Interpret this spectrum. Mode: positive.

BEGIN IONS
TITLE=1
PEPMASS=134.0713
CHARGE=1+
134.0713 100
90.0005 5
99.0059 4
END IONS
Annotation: Best ion formula, uncertain: C7H8N3+. Retention 501 s.

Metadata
Source: Rattus
Mass spectrometer: Q Exactive
Preparation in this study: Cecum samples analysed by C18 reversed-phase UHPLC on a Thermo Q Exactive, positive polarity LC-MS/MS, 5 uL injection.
Material: cecum
Method: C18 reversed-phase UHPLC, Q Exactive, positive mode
Project: SEED - Rat Cecum
Keywords: SEED, CMI, rat, cecum
MassIVE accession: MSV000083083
